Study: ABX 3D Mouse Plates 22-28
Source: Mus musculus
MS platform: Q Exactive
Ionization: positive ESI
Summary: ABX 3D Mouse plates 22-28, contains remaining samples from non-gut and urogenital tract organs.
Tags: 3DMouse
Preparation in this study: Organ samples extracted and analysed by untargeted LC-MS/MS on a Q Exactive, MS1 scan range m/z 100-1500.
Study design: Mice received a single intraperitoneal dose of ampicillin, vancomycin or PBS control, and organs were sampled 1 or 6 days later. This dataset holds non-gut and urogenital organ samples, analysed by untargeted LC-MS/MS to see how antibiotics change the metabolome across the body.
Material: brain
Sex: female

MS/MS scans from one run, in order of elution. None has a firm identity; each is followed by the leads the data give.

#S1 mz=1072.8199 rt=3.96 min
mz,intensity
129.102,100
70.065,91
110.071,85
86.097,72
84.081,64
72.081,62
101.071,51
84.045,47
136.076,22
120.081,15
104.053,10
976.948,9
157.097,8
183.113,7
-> Low-mass fragments fit 157.097 C7H13N2O2+, 136.076 C8H10NO+, 129.102 C6H13N2O+, 120.081 C8H10N+, 110.071 C5H8N3+, 101.071 C4H9N2O+, 86.097 C5H12N+, 84.081 C5H10N+, 84.045 C4H6NO+, 72.081 C4H10N+, 70.065 C4H8N+. Possible markers: 136.076 (tyrosine immonium), 110.071 (histidine immonium), 86.097 (leucine or isoleucine immonium). No formula scored well. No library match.

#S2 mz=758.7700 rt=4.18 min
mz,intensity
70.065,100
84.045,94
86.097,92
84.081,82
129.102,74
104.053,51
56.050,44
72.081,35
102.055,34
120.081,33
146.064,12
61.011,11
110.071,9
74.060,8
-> Low-mass fragments fit 129.102 C6H13N2O+, 120.081 C8H10N+, 110.071 C5H8N3+, 102.055 C4H8NO2+, 86.097 C5H12N+, 84.081 C5H10N+, 84.045 C4H6NO+, 74.060 C3H8NO+, 72.081 C4H10N+, 70.065 C4H8N+, 56.050 C3H6N+. Possible markers: 120.081 (phenylalanine immonium), 86.097 (leucine or isoleucine immonium), 84.081 (lysine or pipecolate immonium). No formula scored well. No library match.

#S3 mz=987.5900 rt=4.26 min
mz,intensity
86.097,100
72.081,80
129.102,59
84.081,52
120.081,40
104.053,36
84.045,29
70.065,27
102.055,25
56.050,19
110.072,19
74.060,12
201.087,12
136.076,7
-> Low-mass fragments fit 136.076 C8H10NO+, 129.102 C6H13N2O+, 120.081 C8H10N+, 110.072 C5H8N3+, 102.055 C4H8NO2+, 86.097 C5H12N+, 84.081 C5H10N+, 84.045 C4H6NO+, 74.060 C3H8NO+, 72.081 C4H10N+, 70.065 C4H8N+, 56.050 C3H6N+. Possible markers: 120.081 (phenylalanine immonium), 110.072 (histidine immonium), 86.097 (leucine or isoleucine immonium). No formula scored well. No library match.

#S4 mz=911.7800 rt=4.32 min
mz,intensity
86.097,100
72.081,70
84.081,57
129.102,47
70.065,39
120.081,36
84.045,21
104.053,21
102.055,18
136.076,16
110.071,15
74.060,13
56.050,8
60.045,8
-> Low-mass fragments fit 136.076 C8H10NO+, 129.102 C6H13N2O+, 120.081 C8H10N+, 110.071 C5H8N3+, 102.055 C4H8NO2+, 86.097 C5H12N+, 84.081 C5H10N+, 84.045 C4H6NO+, 74.060 C3H8NO+, 72.081 C4H10N+, 70.065 C4H8N+, 60.045 C2H6NO+, 56.050 C3H6N+. Possible markers: 136.076 (tyrosine immonium), 120.081 (phenylalanine immonium), 110.071 (histidine immonium). No formula scored well. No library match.

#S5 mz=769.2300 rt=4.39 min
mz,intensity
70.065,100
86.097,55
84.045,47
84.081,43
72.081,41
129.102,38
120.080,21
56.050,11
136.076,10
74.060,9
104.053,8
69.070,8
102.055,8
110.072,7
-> Low-mass fragments fit 136.076 C8H10NO+, 129.102 C6H13N2O+, 120.080 C8H10N+, 110.072 C5H8N3+, 102.055 C4H8NO2+, 86.097 C5H12N+, 84.081 C5H10N+, 84.045 C4H6NO+, 74.060 C3H8NO+, 72.081 C4H10N+, 70.065 C4H8N+, 69.070 C5H9+, 56.050 C3H6N+. Possible markers: 120.080 (phenylalanine immonium), 86.097 (leucine or isoleucine immonium), 84.081 (lysine or pipecolate immonium). No formula scored well. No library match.

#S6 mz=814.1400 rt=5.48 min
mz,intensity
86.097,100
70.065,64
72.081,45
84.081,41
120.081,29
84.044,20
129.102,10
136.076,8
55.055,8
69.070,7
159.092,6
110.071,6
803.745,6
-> Low-mass fragments fit 159.092 C10H11N2+, 136.076 C8H10NO+, 129.102 C6H13N2O+, 120.081 C8H10N+, 110.071 C5H8N3+, 86.097 C5H12N+, 84.081 C5H10N+, 84.044 C4H6NO+, 72.081 C4H10N+, 70.065 C4H8N+, 69.070 C5H9+, 55.055 C4H7+. Possible markers: 120.081 (phenylalanine immonium), 86.097 (leucine or isoleucine immonium), 84.081 (lysine or pipecolate immonium). No formula scored well. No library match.

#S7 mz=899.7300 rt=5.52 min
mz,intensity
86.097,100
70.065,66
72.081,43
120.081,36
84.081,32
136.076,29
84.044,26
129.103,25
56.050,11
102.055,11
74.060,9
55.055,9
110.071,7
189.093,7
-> Low-mass fragments fit 136.076 C8H10NO+, 129.103 C6H13N2O+, 120.081 C8H10N+, 110.071 C5H8N3+, 102.055 C4H8NO2+, 86.097 C5H12N+, 84.081 C5H10N+, 84.044 C4H6NO+, 74.060 C3H8NO+, 72.081 C4H10N+, 70.065 C4H8N+, 56.050 C3H6N+, 55.055 C4H7+. Possible markers: 136.076 (tyrosine immonium), 120.081 (phenylalanine immonium), 86.097 (leucine or isoleucine immonium). No formula scored well. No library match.

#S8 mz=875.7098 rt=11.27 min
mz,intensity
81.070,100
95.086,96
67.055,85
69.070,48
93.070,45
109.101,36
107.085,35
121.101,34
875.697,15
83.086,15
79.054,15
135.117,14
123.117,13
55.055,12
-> Best ion formula, uncertain: C55H96NaO6+.
Peak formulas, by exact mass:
  135.117: C10H15+
  123.117: C9H15+
  121.101: C9H13+
  109.101: C8H13+
  107.085: C8H11+
  95.086: C7H11+
  93.070: C7H9+
  83.086: C6H11+
  81.070: C6H9+
  79.054: C6H7+
  69.070: C5H9+
  67.055: C5H7+
  55.055: C4H7+

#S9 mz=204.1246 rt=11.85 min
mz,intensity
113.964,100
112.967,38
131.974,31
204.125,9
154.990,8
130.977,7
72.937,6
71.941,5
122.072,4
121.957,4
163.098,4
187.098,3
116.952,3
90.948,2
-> Best ion formula, uncertain: C10H14N5+. This spectrum alone may not be enough to confirm it. Some main peaks are unassigned, so the spectrum may be mixed.
